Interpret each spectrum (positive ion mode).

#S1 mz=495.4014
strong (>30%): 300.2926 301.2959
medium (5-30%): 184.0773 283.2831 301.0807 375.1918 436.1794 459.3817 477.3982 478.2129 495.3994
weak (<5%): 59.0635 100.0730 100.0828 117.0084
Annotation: Best ion formula, uncertain: C30H55O5+. A better scan would help confirm this. RT = 99 s

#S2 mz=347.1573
strong (>30%): 347.1563 [C22H23N2S+ precursor]
medium (5-30%): 59.0627 91.0548 [C7H7+] 172.9858 198.1284 [C14H16N+] 213.0370 245.0107 303.0226
weak (<5%): 116.9735 118.0873 237.0853 303.0447
Annotation: Ion C22H23N2S+, likely [M+H]+ of C22H22N2S; structure open. Class: Benzene and substituted derivatives. A better scan would help confirm this. (p = 0.92). RT = 61 s.
Candidates for C22H22N2S [M+H]+, with the chance of each: 0.24 1,1,3-tribenzylthiourea, S=C(NCc1ccccc1)N(Cc1ccccc1)Cc1ccccc1; 0.76 other

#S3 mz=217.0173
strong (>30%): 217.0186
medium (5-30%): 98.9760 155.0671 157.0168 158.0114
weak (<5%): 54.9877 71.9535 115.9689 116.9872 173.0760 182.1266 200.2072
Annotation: Probably not a sample metabolite as such: iron adduct ion, FeC10H11NO+. (p = 0.55). RT = 63 s

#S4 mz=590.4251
strong (>30%): 573.4004 [C31H57O9+ loss of NH3] 590.4274 [C31H60NO9+ precursor]
medium (5-30%): 291.2325 [C19H31O2+] 531.2515
weak (<5%): 89.0616 104.1065 121.0660 131.0683 133.0861 147.0828 163.1111 165.0929 177.1139 209.1153 211.1349 245.1986 247.2066 [C17H27O+] 273.2264 315.1779 335.2576 407.2526 447.2601 [C22H39O9+] 531.2787 532.4013 545.3322 558.2935 588.4521 588.5446
Annotation: Tentatively CCCCCCCCCc1ccc(OCCOCCOCCOCCOCCOCCOCCOCCO)cc1 or a related isomer (C31H56O9, [M+NH4]+). Class: Phenol ethers. (p = 0.52). RT = 84 s.
Candidates for C31H56O9 [M+NH4]+, with the chance of each: 0.43 CCCCCCCCCc1ccc(OCCOCCOCCOCCOCCOCCOCCOCCO)cc1; 0.11 CCCCCCC(C)(C)c1ccc(OCCOCCOCCOCCOCCOCCOCCOCCO)cc1; 0.04 CCCCC(CCCC)c1ccc(OCCOCCOCCOCCOCCOCCOCCOCCO)cc1; 0.04 CCC(C)CCC(CC)c1ccc(OCCOCCOCCOCCOCCOCCOCCOCCO)cc1; 0.38 other

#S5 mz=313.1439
strong (>30%): 91.0549 [C7H7+] 149.0229 [C8H5O3+]
medium (5-30%): 205.0853 [C12H13O3+] 313.1407 [C19H21O4+ precursor]
weak (<5%): 59.0660 65.0412 121.0378 278.2204
Annotation: Likely Benzyl butyl phthalate, CCCCOC(=O)c1ccccc1C(=O)OCc1ccccc1 or a close isomer (C19H20O4, [M+H]+). Class: Benzene and substituted derivatives. (p = 0.81). RT = 66 s.
Candidates for C19H20O4 [M+H]+, with the chance of each: 0.46 Benzyl butyl phthalate, CCCCOC(=O)c1ccccc1C(=O)OCc1ccccc1; 0.54 other

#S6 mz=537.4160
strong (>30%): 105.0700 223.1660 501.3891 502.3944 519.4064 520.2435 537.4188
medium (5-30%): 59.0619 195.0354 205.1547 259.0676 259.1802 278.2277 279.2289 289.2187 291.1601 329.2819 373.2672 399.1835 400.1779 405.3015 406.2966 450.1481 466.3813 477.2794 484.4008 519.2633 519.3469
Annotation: Neutral losses: H2O to 519.4064. Small ions: 105.0700 C8H9+. RT = 70 s

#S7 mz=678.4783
strong (>30%): 678.4763 [C35H68NO11+ precursor]
medium (5-30%): 618.3070 661.4530 [C35H65O11+ loss of NH3]
weak (<5%): 89.0602 [C4H9O2+] 133.0853 [C6H13O3+] 165.0905 175.0999 177.1097 247.2038 265.1660 291.2310 [C19H31O2+] 309.1924 317.2383 335.2592 [C21H35O3+] 353.2178 455.1807 535.3030 535.3240 558.2912 573.3844 617.4285 [C33H61O10+ loss of C2H7NO] 618.1727 619.3009 676.2986
Annotation: Tentatively CCCCCCCCCc1ccc(OCCOCCOCCOCCOCCOCCOCCOCCOCCOCCO)cc1 or a related isomer (C35H64O11, [M+NH4]+). (p = 0.52). RT = 85 s.
Candidates for C35H64O11 [M+NH4]+, with the chance of each: 0.39 CCCCCCCCCc1ccc(OCCOCCOCCOCCOCCOCCOCCOCCOCCOCCO)cc1; 0.07 CCCCCCC(C)(C)c1ccc(OCCOCCOCCOCCOCCOCCOCCOCCOCCOCCO)cc1; 0.06 CC(C)CCCCCCc1ccc(OCCOCCOCCOCCOCCOCCOCCOCCOCCOCCO)cc1; 0.05 CC(C)C(C)CC(C)(C)c1ccc(OCCOCCOCCOCCOCCOCCOCCOCCOCCOCCO)cc1; 0.05 CCC(C)CCC(CC)c1ccc(OCCOCCOCCOCCOCCOCCOCCOCCOCCOCCO)cc1; 0.38 other

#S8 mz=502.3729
strong (>30%): 485.3473 [C27H49O7+ loss of NH3] 502.3708 [C27H52NO7+ precursor]
medium (5-30%): 133.0870 291.2329 359.2089 [C18H31O7+] 361.2751
weak (<5%): 71.0873 89.0613 121.0656 [C8H9O+] 165.0901 [C10H13O2+] 177.1125 209.1209 221.1413 247.2053 [C17H27O+] 271.1524 313.2760 315.1815 330.2761 335.2586 405.3556 443.2618 443.2816 484.2806
Annotation: Ion C27H52NO7+, likely [M+NH4]+ of C27H48O7; structure open. Class: Benzene and substituted derivatives. (p = 0.90). RT = 95 s.
Candidates for C27H48O7 [M+NH4]+, with the chance of each: 0.13 CCCCCCC(C)(C)c1ccc(OCCOCCOCCOCCOCCOCCO)cc1; 0.12 CCCCCCCCCc1ccc(OCCOCCOCCOCCOCCOCCO)cc1; 0.75 other

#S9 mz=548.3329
strong (>30%): 184.0742 [C5H15NO4P+] 548.3342 [C27H51NO8P+ precursor]
medium (5-30%): 487.2274 505.2307
weak (<5%): 124.9986 337.2710 407.2526 425.2657 443.2391 490.2601 502.3269 [C26H49NO6P+ loss of CH2O2] 531.3848
Annotation: Best ion formula, uncertain: C27H51NO8P+. (p = 0.82). RT = 84 s

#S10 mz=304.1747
strong (>30%): 113.0599 [C6H9O2+ from *CCOC(=O)C(=C)C]
medium (5-30%): 69.0373 91.0541 [C7H7+] 251.1884 287.1478 [C14H23O6+ loss of NH3] 304.1751 [C14H26NO6+ precursor]
weak (<5%): 58.0673 199.1702 209.1268 256.2657
Annotation: Likely C=C(C)C(=O)OCCOCCOCCOC(=O)C(=C)C (C14H22O6, [M+NH4]+). Class: Carboxylic acids and derivatives. (p = 0.78). RT = 61 s.
Candidates for C14H22O6 [M+NH4]+, with the chance of each: 0.78 C=C(C)C(=O)OCCOCCOCCOC(=O)C(=C)C; 0.22 other

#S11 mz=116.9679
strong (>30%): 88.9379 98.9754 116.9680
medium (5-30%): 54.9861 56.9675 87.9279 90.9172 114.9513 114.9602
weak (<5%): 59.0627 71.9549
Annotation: Reads as inorganic or metal-containing ion. (p = 0.80). RT = 66 s

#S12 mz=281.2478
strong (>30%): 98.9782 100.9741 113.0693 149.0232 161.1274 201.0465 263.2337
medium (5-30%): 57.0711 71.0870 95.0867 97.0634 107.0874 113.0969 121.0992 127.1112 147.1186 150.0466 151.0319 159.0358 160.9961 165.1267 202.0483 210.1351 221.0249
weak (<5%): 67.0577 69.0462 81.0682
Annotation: Small ions: 95.0867 C7H11+, 71.0870 C5H11+, 57.0711 C4H9+. RT = 64 s

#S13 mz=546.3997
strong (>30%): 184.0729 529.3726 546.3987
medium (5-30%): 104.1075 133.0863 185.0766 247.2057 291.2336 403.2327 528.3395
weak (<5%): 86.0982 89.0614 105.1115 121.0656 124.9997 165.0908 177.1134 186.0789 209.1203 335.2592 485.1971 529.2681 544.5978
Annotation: Neutral losses: NH3 to 529.3726. Small ions: 104.1075 C5H14NO+. RT = 87 s

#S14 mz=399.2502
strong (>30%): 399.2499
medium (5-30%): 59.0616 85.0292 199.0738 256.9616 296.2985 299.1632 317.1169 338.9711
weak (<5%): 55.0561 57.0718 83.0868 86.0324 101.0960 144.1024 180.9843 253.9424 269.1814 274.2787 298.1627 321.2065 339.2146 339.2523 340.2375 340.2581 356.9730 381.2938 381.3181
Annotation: Tentatively Tri(butoxyethyl)phosphate, CCCCOCCOP(=O)(OCCOCCCC)OCCOCCCC (C18H39O7P, [M+H]+). RT = 70 s

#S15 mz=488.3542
strong (>30%): 471.3307 [C26H47O7+ loss of NH3] 488.3595 [C26H50NO7+ precursor]
medium (5-30%): 133.0874 277.2168 359.2101 417.3768 435.3909
weak (<5%): 89.0596 121.0597 165.0901 [C10H13O2+] 177.1114 209.1198 233.1873 293.2016 315.1971 391.3556 429.2696 453.3044 470.9876 471.2510
Annotation: Ion C26H50NO7+, likely [M+NH4]+ of C26H46O7; structure open. A better scan would help confirm this. (p = 0.86). RT = 72 s.
Candidates for C26H46O7 [M+NH4]+, with the chance of each: 0.43 CC(C)(C)CC(C)(C)c1ccc(OCCOCCOCCOCCOCCOCCO)cc1; 0.57 other

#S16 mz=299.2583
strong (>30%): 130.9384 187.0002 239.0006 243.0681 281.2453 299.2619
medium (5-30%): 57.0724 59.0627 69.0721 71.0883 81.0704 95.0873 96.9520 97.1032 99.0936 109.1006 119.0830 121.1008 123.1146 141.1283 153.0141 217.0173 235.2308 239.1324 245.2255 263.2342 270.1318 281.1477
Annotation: Small ions: 141.1283 C9H17O+, 81.0704 C6H9+. RT = 64 s

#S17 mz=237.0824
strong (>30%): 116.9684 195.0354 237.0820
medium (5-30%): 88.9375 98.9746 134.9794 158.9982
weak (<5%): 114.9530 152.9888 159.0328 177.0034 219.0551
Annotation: Probably not a sample metabolite as such: calcium adduct ion, CaC8H21O3S+. (p = 0.93). RT = 63 s

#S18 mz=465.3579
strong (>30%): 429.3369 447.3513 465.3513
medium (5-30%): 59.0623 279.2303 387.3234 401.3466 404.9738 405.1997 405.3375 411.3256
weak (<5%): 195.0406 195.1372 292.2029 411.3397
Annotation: Neutral losses: 2 H2O to 429.3369, 3 H2O to 411.3256, C2H4O2 to 405.3375. RT = 62 s

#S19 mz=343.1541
strong (>30%): 163.0760 [C10H11O2+]
medium (5-30%): 105.0344 [C7H5O+] 234.0581 240.2345
weak (<5%): 240.9879
Annotation: Tentatively Di(propylene glycol) dibenzoate, CC(COCC(C)OC(=O)c1ccccc1)OC(=O)c1ccccc1 (C20H22O5, [M+H]+). Class: Benzene and substituted derivatives. (p = 0.68). RT = 61 s.
Candidates for C20H22O5 [M+H]+, with the chance of each: 0.68 Di(propylene glycol) dibenzoate, CC(COCC(C)OC(=O)c1ccccc1)OC(=O)c1ccccc1; 0.09 2-(2-benzoyloxypropoxy)propyl benzoate, CC(COC(=O)c1ccccc1)OCC(C)OC(=O)c1ccccc1; 0.08 3-(3-benzoyloxypropoxy)propyl benzoate, O=C(OCCCOCCCOC(=O)c1ccccc1)c1ccccc1; 0.08 2-(1-benzoyloxypropan-2-yloxy)propyl benzoate, CC(COC(=O)c1ccccc1)OC(C)COC(=O)c1ccccc1; 0.07 other

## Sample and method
Sample origin: Homo sapiens
Study design: Fasted plasma from bipolar disorder patients and healthy controls was profiled by lipidomics after a 7-day diet journaling period. The aim is to find differences in lipid concentrations between bipolar and control subjects while correcting for diet, age, gender and medication.
Material: fasted plasma
Clinical group: healthy control
Method: positive mode QTOF
Study: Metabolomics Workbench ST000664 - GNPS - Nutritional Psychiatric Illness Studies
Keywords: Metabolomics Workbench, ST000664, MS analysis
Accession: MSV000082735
